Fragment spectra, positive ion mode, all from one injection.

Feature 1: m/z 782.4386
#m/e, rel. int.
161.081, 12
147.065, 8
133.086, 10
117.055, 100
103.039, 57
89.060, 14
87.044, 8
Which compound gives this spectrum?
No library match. Formula: undetermined. Fragments with one fitting formula: 133.086 C6H13O3+, 117.055 C5H9O3+, 103.039 C4H7O3+, 89.060 C4H9O2+, 87.044 C4H7O2+. tR 345 s.

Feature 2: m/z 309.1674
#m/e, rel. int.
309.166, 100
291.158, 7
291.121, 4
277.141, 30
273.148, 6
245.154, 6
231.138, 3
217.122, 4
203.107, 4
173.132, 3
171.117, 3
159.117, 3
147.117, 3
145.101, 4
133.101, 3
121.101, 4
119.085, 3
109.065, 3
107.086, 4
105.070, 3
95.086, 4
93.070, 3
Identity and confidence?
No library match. Formula: undetermined. Fragments with one fitting formula: 173.132 C13H17+, 171.117 C13H15+, 159.117 C12H15+, 147.117 C11H15+, 145.101 C11H13+, 133.101 C10H13+, 121.101 C9H13+, 119.085 C9H11+, 107.086 C8H11+, 105.070 C8H9+, 95.086 C7H11+, 93.070 C7H9+. tR 395 s.

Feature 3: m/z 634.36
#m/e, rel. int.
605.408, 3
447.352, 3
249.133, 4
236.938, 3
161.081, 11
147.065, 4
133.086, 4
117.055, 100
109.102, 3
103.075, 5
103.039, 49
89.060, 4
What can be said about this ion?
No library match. Formula: undetermined. Fragments with one fitting formula: 117.055 C5H9O3+, 103.039 C4H7O3+. tR 317 s.

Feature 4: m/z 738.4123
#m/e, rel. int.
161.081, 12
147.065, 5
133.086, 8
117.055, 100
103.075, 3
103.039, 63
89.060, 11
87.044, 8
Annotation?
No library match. Formula: undetermined. Fragments with one fitting formula: 161.081 C7H13O4+, 133.086 C6H13O3+, 117.055 C5H9O3+, 103.039 C4H7O3+, 89.060 C4H9O2+, 87.044 C4H7O2+. tR 339 s.

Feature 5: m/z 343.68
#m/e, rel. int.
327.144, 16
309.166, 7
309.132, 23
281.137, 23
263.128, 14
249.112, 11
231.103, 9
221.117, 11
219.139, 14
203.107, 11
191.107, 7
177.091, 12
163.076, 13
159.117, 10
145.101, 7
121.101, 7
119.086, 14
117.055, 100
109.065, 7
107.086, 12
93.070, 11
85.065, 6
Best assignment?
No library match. Formula: undetermined. Fragments with one fitting formula: 121.101 C9H13+, 119.086 C9H11+, 117.055 C5H9O3+, 109.065 C7H9O+, 107.086 C8H11+, 93.070 C7H9+, 85.065 C5H9O+. tR 363 s.

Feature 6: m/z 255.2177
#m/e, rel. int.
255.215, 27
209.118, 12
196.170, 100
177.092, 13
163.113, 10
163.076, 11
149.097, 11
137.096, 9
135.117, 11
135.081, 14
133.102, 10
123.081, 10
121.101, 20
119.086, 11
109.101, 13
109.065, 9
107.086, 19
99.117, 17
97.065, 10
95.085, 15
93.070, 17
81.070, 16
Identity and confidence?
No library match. Formula: undetermined. tR 381 s.

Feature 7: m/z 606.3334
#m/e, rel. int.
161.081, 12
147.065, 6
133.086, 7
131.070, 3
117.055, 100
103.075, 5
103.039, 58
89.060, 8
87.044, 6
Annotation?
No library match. Formula: undetermined. Fragments with one fitting formula: 133.086 C6H13O3+, 117.055 C5H9O3+, 103.039 C4H7O3+, 89.060 C4H9O2+, 87.044 C4H7O2+. tR 316 s.

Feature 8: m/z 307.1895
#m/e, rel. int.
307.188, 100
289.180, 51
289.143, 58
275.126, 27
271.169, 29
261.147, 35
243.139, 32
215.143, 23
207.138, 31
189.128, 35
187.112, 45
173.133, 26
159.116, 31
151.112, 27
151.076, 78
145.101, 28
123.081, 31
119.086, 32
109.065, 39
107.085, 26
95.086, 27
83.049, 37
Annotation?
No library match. Formula: undetermined. Fragments with one fitting formula: 173.133 C13H17+, 159.116 C12H15+, 151.112 C10H15O+, 145.101 C11H13+, 123.081 C8H11O+, 119.086 C9H11+, 109.065 C7H9O+, 107.085 C8H11+, 95.086 C7H11+, 83.049 C5H7O+. tR 406 s.

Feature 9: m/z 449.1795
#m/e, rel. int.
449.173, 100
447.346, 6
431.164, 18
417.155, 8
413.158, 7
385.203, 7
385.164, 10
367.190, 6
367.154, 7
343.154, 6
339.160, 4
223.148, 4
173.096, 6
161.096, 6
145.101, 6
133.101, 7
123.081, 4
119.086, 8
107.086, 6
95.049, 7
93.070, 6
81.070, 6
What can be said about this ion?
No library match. Formula: undetermined. Fragments with one fitting formula: 145.101 C11H13+, 133.101 C10H13+, 123.081 C8H11O+, 119.086 C9H11+, 107.086 C8H11+, 93.070 C7H9+, 81.070 C6H9+. tR 364 s.

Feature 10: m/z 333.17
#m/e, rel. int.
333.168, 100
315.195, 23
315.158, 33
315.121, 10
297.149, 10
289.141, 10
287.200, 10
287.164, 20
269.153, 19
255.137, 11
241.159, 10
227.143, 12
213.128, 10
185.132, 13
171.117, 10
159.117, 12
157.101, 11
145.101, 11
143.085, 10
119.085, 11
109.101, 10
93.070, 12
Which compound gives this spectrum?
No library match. Formula: undetermined. Fragments with one fitting formula: 171.117 C13H15+, 159.117 C12H15+, 157.101 C12H13+, 145.101 C11H13+, 143.085 C11H11+, 119.085 C9H11+, 109.101 C8H13+, 93.070 C7H9+. tR 398 s.

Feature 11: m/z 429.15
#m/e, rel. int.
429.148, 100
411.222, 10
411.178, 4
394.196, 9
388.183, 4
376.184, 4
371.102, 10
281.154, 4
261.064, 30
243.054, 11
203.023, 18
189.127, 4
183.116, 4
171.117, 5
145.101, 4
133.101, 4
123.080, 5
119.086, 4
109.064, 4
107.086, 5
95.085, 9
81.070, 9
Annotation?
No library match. Formula: undetermined. Fragments with one fitting formula: 171.117 C13H15+, 145.101 C11H13+, 133.101 C10H13+, 123.080 C8H11O+, 119.086 C9H11+, 107.086 C8H11+, 95.085 C7H11+, 81.070 C6H9+. tR 407 s.

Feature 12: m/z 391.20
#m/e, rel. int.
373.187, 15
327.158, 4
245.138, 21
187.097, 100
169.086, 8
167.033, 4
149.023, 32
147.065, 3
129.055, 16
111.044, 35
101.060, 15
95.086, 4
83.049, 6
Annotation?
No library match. Formula: undetermined. Fragments with one fitting formula: 129.055 C6H9O3+, 111.044 C6H7O2+, 101.060 C5H9O2+, 83.049 C5H7O+. tR 408 s.

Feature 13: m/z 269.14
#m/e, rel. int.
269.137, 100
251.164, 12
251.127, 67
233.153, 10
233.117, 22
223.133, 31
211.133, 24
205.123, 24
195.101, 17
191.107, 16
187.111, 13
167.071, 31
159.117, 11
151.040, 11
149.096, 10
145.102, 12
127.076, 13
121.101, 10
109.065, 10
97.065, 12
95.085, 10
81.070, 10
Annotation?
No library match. Formula: undetermined. Fragments with one fitting formula: 159.117 C12H15+, 145.102 C11H13+, 127.076 C7H11O2+, 121.101 C9H13+, 109.065 C7H9O+, 97.065 C6H9O+, 95.085 C7H11+, 81.070 C6H9+. tR 379 s.

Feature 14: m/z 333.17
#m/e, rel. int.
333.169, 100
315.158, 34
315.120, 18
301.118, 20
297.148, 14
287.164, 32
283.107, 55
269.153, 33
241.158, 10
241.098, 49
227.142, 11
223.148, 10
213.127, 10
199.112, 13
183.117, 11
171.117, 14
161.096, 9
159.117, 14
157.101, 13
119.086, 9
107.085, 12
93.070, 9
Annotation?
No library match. Formula: undetermined. Fragments with one fitting formula: 171.117 C13H15+, 159.117 C12H15+, 157.101 C12H13+, 119.086 C9H11+, 107.085 C8H11+, 93.070 C7H9+. tR 353 s.

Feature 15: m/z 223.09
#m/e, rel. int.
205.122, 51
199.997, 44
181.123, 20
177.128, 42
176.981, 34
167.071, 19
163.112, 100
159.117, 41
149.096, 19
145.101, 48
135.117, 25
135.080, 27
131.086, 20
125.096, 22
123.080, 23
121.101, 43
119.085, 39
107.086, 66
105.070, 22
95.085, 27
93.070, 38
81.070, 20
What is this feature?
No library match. Formula: undetermined. Fragments with one fitting formula: 163.112 C11H15O+, 159.117 C12H15+, 149.096 C10H13O+, 145.101 C11H13+, 135.117 C10H15+, 135.080 C9H11O+, 131.086 C10H11+, 123.080 C8H11O+, 121.101 C9H13+, 119.085 C9H11+, 107.086 C8H11+, 105.070 C8H9+, 95.085 C7H11+, 93.070 C7H9+, 81.070 C6H9+. tR 382 s.

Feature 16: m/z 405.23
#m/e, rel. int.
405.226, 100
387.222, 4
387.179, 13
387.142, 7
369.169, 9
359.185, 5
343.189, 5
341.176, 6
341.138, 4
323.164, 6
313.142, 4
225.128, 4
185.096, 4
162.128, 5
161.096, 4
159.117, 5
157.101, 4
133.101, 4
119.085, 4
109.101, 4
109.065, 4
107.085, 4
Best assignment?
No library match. Formula: undetermined. Fragments with one fitting formula: 162.128 C11H16N+, 159.117 C12H15+, 157.101 C12H13+, 133.101 C10H13+, 119.085 C9H11+, 109.101 C8H13+, 109.065 C7H9O+, 107.085 C8H11+. tR 377 s.

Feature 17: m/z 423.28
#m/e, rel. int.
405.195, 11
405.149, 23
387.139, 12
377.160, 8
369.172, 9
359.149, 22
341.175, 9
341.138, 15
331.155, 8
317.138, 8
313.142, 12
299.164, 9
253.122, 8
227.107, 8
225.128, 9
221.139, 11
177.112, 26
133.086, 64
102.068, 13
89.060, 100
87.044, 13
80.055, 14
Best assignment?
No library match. Formula: undetermined. Fragments with one fitting formula: 133.086 C6H13O3+, 89.060 C4H9O2+, 87.044 C4H7O2+. Possible markers: 133.086 (polyethylene glycol unit), 89.060 (polyethylene glycol unit). tR 315 s.

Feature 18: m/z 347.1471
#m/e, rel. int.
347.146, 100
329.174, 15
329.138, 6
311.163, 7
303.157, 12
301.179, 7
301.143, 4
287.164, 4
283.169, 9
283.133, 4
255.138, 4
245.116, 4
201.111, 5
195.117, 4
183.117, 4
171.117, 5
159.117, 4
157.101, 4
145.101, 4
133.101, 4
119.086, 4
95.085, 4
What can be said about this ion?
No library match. Formula: undetermined. Fragments with one fitting formula: 171.117 C13H15+, 159.117 C12H15+, 157.101 C12H13+, 145.101 C11H13+, 133.101 C10H13+, 119.086 C9H11+, 95.085 C7H11+. tR 403 s.

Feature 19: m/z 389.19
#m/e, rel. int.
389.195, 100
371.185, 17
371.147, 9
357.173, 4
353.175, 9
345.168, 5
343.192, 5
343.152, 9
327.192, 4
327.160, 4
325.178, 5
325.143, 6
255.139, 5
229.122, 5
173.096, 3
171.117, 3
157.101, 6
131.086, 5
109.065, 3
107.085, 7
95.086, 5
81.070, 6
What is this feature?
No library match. Formula: undetermined. Fragments with one fitting formula: 171.117 C13H15+, 157.101 C12H13+, 131.086 C10H11+, 109.065 C7H9O+, 107.085 C8H11+, 95.086 C7H11+, 81.070 C6H9+. tR 394 s.

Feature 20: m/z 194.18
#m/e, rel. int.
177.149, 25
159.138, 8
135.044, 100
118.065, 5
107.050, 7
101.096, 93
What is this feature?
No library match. Formula: undetermined. tR 335 s.

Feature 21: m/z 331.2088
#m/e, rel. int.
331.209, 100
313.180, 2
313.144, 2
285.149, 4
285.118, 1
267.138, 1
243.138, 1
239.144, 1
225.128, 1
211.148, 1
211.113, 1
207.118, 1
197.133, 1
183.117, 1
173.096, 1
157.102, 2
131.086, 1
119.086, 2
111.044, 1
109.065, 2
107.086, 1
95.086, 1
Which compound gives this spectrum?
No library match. Formula: undetermined. Fragments with one fitting formula: 157.102 C12H13+, 131.086 C10H11+, 119.086 C9H11+, 111.044 C6H7O2+, 109.065 C7H9O+, 107.086 C8H11+, 95.086 C7H11+. tR 334 s.

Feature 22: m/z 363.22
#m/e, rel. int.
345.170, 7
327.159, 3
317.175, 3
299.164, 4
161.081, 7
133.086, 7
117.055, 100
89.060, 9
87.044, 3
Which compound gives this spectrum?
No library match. Formula: undetermined. Fragments with one fitting formula: 133.086 C6H13O3+, 117.055 C5H9O3+, 89.060 C4H9O2+. tR 367 s.

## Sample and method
Source given for the study: environmental samples
Acquired on: Q Exactive
Study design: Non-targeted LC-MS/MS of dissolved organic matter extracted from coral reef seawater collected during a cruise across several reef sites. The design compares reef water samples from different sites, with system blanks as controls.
Sample metadata: extract: PPL solid phase extraction; setting: coral reef; material: coral reef seawater dissolved organic matter
Title: Coral Reef DOM - HRAMP
